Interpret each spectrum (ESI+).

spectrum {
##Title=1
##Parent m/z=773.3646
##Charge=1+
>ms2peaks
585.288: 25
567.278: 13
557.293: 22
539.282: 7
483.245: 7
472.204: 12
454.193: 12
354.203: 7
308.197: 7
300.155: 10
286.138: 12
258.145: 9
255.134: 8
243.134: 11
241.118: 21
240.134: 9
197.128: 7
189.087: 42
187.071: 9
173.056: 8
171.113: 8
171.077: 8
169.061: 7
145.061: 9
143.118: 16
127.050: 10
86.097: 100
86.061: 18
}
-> Small ions: 173.056 C6H9N2O4+, 171.077 C7H11N2O3+, 169.061 C7H9N2O3+, 145.061 C5H9N2O3+, 143.118 C7H15N2O+, 127.050 C5H7N2O2+, 86.097 C5H12N+, 86.061 C4H8NO+. Possible markers: 86.097 (leucine or isoleucine immonium). No confident formula. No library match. Elutes at 193 s.

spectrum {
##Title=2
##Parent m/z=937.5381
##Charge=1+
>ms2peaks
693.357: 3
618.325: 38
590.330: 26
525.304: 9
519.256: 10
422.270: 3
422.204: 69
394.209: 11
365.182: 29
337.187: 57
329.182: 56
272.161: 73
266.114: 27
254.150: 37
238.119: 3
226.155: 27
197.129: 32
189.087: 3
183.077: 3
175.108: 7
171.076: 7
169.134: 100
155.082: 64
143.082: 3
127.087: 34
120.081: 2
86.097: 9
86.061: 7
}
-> Small ions: 171.076 C7H11N2O3+, 155.082 C7H11N2O2+, 127.087 C6H11N2O+, 86.097 C5H12N+, 86.061 C4H8NO+. No confident formula. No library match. Elutes at 196 s.

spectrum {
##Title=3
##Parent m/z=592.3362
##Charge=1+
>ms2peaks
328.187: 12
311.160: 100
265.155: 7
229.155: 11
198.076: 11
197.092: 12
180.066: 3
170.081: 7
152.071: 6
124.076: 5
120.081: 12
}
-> Small ions: 124.076 C7H10NO+, 120.081 C8H10N+. No confident formula. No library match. Elutes at 186 s.

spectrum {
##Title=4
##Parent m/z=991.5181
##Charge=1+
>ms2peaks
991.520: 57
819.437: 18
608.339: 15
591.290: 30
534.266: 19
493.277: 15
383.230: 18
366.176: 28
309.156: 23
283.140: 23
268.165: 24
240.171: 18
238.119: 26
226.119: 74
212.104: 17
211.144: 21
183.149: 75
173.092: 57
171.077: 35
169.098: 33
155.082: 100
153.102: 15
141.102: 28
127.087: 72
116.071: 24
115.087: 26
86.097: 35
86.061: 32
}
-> Small ions: 173.092 C7H13N2O3+, 171.077 C7H11N2O3+, 169.098 C8H13N2O2+, 155.082 C7H11N2O2+, 153.102 C8H13N2O+, 141.102 C7H13N2O+, 127.087 C6H11N2O+, 116.071 C5H10NO2+, 115.087 C5H11N2O+, 86.097 C5H12N+, 86.061 C4H8NO+. Possible markers: 86.097 (leucine or isoleucine immonium). No confident formula. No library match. Elutes at 183 s.

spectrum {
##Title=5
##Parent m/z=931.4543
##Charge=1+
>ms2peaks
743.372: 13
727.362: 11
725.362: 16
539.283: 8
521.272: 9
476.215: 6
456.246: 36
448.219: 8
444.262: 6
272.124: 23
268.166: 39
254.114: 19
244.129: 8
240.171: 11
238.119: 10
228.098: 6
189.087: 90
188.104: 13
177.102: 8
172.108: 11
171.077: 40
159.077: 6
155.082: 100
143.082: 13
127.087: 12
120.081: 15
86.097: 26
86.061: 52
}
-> Small ions: 172.108 C7H14N3O2+, 171.077 C7H11N2O3+, 159.077 C6H11N2O3+, 155.082 C7H11N2O2+, 143.082 C6H11N2O2+, 127.087 C6H11N2O+, 120.081 C8H10N+, 86.097 C5H12N+, 86.061 C4H8NO+. Possible markers: 86.097 (leucine or isoleucine immonium). No confident formula. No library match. Elutes at 189 s.

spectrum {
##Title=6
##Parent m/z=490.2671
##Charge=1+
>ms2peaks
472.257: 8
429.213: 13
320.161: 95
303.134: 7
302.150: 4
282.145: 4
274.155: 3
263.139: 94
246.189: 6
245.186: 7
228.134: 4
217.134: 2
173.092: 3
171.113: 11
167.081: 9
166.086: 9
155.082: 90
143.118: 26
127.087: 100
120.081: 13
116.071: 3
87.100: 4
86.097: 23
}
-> Ion C24H36N5O6+, likely [M+H]+ of C24H35N5O6; structure open. Class: Polypeptides. (p = 0.89). Elutes at 188 s.
Possible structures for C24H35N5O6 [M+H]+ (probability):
- CC(N)C(=O)NC(C(=O)NCC(=O)N1CCCC1C(=O)NC(Cc1ccccc1)C(=O)O)C(C)C (in silico): 0.18
- something else: 0.82
Peaks:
- 472.257 C24H34N5O5+
- 429.213 C22H29N4O5+
- 320.161 C16H22N3O4+
- 303.134 C16H19N2O4+
- 263.139 C14H19N2O3+
- 245.186 C12H25N2O3+
- 171.113 C8H15N2O2+
- 167.081 C8H11N2O2+
- 166.086 C9H12NO2+
- 155.082 C7H11N2O2+
- 143.118 C7H15N2O+
- 127.087 C6H11N2O+
- 120.081 C8H10N+
- 86.097 C5H12N+

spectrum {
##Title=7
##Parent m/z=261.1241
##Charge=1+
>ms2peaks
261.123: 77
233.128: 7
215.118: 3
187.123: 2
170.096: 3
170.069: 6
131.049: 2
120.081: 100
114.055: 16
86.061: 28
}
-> Likely cyclo(-L-Phe-D-6-Hyp), O=C1C(Cc2ccccc2)N=C(O)C2(O)CCCN12 or a close isomer (C14H16N2O3, [M+H]+). Class: Carboxylic acids and derivatives. (p = 0.73). Elutes at 185 s.
Possible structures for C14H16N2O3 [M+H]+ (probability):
- cyclo(Phe-4-Hyp), O=C1C(Cc2ccccc2)N=C(O)C2CC(O)CN12: 0.30
- cyclo(-L-Phe-D-6-Hyp), O=C1C(Cc2ccccc2)N=C(O)C2(O)CCCN12: 0.22
- O=C1NC(Cc2ccccc2)C(=O)N2CCC(O)C12: 0.08
- 3S-hydroxylcyclo(S-Pro-S-Phe), O=C1NC(Cc2ccccc2)C(=O)N2C(O)CCC12: 0.06
- something else: 0.34
Peaks:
- 261.123 C14H17N2O3+ precursor
- 233.128 C13H17N2O2+
- 120.081 C8H10N+
- 114.055 C5H8NO2+
- 86.061 C4H8NO+

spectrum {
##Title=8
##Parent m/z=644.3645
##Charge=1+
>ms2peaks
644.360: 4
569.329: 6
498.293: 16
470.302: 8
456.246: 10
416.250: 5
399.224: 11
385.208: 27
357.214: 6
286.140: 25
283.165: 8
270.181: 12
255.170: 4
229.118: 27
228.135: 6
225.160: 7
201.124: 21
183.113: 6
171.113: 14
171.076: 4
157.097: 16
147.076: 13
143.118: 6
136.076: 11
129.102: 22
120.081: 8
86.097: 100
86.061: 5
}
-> Ion C28H50N7O10+, likely [M+H]+ of C28H49N7O10; structure open. (p = 0.90). Elutes at 187 s.
Peaks:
- 644.360 C28H50N7O10+ precursor
- 569.329 C26H45N6O8+
- 498.293 C23H40N5O7+
- 456.246 C20H34N5O7+
- 286.140 C12H20N3O5+
- 283.165 C14H23N2O4+
- 270.181 C13H24N3O3+
- 229.118 C10H17N2O4+
- 228.135 C10H18N3O3+
- 225.160 C12H21N2O2+
- 201.124 C9H17N2O3+
- 183.113 C9H15N2O2+
- 171.113 C8H15N2O2+
- 171.076 C7H11N2O3+
- 157.097 C7H13N2O2+
- 147.076 C5H11N2O3+
- 143.118 C7H15N2O+
- 136.076 C8H10NO+
- 129.102 C6H13N2O+
- 120.081 C8H10N+
- 86.097 C5H12N+
- 86.061 C4H8NO+

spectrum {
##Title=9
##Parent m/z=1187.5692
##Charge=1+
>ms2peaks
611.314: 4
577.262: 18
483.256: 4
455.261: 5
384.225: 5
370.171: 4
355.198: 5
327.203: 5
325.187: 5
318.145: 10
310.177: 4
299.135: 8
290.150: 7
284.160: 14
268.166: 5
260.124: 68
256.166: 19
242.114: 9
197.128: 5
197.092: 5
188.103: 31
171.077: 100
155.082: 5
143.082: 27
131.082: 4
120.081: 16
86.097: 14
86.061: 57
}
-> Small ions: 171.077 C7H11N2O3+, 155.082 C7H11N2O2+, 143.082 C6H11N2O2+, 120.081 C8H10N+, 86.097 C5H12N+, 86.061 C4H8NO+. Possible markers: 120.081 (phenylalanine immonium). No confident formula. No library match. Elutes at 189 s.

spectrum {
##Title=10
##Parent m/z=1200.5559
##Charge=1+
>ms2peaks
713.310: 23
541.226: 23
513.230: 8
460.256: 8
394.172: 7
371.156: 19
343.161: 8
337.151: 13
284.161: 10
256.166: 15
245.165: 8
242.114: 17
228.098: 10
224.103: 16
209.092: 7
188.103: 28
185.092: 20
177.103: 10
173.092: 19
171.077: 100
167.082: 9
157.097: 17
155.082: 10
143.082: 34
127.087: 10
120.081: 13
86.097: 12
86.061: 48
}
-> Small ions: 173.092 C7H13N2O3+, 171.077 C7H11N2O3+, 167.082 C8H11N2O2+, 157.097 C7H13N2O2+, 155.082 C7H11N2O2+, 143.082 C6H11N2O2+, 127.087 C6H11N2O+, 120.081 C8H10N+, 86.097 C5H12N+, 86.061 C4H8NO+. No confident formula. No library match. Elutes at 197 s.

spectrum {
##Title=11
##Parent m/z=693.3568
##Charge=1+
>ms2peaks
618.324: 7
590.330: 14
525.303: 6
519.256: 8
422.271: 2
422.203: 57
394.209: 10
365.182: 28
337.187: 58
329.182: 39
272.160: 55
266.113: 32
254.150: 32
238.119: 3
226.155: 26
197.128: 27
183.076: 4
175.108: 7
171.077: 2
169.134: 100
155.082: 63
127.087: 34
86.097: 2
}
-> Ion C31H49N8O10+, likely [M+H]+ of C31H48N8O10; structure open. (p = 0.77). Elutes at 196 s.
Peaks:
- 618.324 C29H44N7O8+
- 590.330 C28H44N7O7+
- 525.303 C24H41N6O7+
- 519.256 C24H35N6O7+
- 272.160 C12H22N3O4+
- 266.113 C12H16N3O4+
- 254.150 C12H20N3O3+
- 226.155 C11H20N3O2+
- 197.128 C10H17N2O2+
- 175.108 C7H15N2O3+
- 169.134 C9H17N2O+
- 155.082 C7H11N2O2+
- 127.087 C6H11N2O+

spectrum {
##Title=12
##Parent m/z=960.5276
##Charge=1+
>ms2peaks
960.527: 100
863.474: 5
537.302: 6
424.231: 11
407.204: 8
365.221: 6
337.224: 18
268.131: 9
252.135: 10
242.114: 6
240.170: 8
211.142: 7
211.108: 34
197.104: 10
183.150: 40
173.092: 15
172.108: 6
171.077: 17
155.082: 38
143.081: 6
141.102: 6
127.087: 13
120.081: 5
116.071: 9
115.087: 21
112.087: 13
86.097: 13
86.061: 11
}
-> Small ions: 173.092 C7H13N2O3+, 171.077 C7H11N2O3+, 155.082 C7H11N2O2+, 143.081 C6H11N2O2+, 127.087 C6H11N2O+, 120.081 C8H10N+, 116.071 C5H10NO2+, 115.087 C5H11N2O+, 86.097 C5H12N+, 86.061 C4H8NO+. Possible markers: 86.097 (leucine or isoleucine immonium). No confident formula. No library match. Elutes at 196 s.

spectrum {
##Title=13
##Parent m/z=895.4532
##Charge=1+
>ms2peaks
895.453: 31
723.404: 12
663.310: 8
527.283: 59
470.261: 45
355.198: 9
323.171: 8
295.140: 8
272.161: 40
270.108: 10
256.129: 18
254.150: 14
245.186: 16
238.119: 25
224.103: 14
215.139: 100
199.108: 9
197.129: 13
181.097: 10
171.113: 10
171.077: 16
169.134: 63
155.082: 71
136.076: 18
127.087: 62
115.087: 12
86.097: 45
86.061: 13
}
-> Small ions: 171.077 C7H11N2O3+, 155.082 C7H11N2O2+, 136.076 C8H10NO+, 127.087 C6H11N2O+, 115.087 C5H11N2O+, 86.097 C5H12N+, 86.061 C4H8NO+. Possible markers: 136.076 (tyrosine immonium), 86.097 (leucine or isoleucine immonium). No confident formula. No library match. Elutes at 190 s.

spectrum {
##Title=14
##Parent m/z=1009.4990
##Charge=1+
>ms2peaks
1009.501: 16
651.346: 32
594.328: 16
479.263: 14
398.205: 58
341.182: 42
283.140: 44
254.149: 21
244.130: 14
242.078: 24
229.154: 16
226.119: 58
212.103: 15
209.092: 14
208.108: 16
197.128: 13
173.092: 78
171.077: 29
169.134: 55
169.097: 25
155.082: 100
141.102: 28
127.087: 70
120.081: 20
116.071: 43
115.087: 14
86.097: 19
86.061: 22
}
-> Small ions: 173.092 C7H13N2O3+, 171.077 C7H11N2O3+, 169.097 C8H13N2O2+, 155.082 C7H11N2O2+, 141.102 C7H13N2O+, 127.087 C6H11N2O+, 120.081 C8H10N+, 116.071 C5H10NO2+, 115.087 C5H11N2O+, 86.097 C5H12N+, 86.061 C4H8NO+. Possible markers: 120.081 (phenylalanine immonium), 86.097 (leucine or isoleucine immonium). No confident formula. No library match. Elutes at 186 s.

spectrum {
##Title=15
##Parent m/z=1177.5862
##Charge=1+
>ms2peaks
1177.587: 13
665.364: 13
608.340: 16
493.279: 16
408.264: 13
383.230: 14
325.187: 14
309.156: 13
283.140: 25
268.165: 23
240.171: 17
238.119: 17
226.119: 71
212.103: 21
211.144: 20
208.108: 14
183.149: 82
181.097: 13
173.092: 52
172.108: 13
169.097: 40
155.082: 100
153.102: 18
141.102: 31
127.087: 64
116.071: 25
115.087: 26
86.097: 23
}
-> Small ions: 173.092 C7H13N2O3+, 172.108 C7H14N3O2+, 155.082 C7H11N2O2+, 141.102 C7H13N2O+, 127.087 C6H11N2O+, 116.071 C5H10NO2+, 115.087 C5H11N2O+, 86.097 C5H12N+. Possible markers: 86.097 (leucine or isoleucine immonium). No confident formula. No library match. Elutes at 182 s.

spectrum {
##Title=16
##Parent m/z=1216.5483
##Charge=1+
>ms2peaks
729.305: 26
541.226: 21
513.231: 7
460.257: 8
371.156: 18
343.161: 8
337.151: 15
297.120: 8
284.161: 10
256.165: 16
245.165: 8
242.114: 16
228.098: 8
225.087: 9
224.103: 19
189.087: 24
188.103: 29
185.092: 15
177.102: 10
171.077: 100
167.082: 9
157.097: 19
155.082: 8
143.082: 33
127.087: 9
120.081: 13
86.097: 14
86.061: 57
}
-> Small ions: 171.077 C7H11N2O3+, 167.082 C8H11N2O2+, 157.097 C7H13N2O2+, 155.082 C7H11N2O2+, 143.082 C6H11N2O2+, 127.087 C6H11N2O+, 120.081 C8H10N+, 86.097 C5H12N+, 86.061 C4H8NO+. No confident formula. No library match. Elutes at 196 s.

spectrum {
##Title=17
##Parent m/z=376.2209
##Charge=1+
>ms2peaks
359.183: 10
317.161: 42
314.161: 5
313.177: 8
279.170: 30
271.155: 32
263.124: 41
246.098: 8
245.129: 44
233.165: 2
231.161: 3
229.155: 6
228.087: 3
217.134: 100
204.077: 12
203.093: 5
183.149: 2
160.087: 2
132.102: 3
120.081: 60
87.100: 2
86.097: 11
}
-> Small ions: 120.081 C8H10N+, 86.097 C5H12N+. Possible markers: 120.081 (phenylalanine immonium). No confident formula. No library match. Elutes at 196 s.

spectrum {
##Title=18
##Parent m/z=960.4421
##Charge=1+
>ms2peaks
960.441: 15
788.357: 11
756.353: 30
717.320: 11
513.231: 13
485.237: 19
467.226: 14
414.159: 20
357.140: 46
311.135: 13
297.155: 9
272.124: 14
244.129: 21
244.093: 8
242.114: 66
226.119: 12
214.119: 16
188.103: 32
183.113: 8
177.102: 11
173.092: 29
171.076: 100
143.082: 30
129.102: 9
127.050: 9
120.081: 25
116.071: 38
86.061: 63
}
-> Small ions: 173.092 C7H13N2O3+, 171.076 C7H11N2O3+, 143.082 C6H11N2O2+, 129.102 C6H13N2O+, 127.050 C5H7N2O2+, 120.081 C8H10N+, 116.071 C5H10NO2+, 86.061 C4H8NO+. Possible markers: 120.081 (phenylalanine immonium). No confident formula. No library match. Elutes at 184 s.

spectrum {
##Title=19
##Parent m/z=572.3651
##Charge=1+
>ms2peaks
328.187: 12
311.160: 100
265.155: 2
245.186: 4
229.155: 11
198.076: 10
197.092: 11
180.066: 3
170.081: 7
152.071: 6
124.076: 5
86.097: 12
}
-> Small ions: 124.076 C7H10NO+, 86.097 C5H12N+. No confident formula. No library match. Elutes at 195 s.

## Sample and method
Mass spectrometer: Q Exactive
Medium: iron-free medium
Run type: medium control
Method: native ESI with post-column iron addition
Extract: PPL SPE, acidified to pH 2
Data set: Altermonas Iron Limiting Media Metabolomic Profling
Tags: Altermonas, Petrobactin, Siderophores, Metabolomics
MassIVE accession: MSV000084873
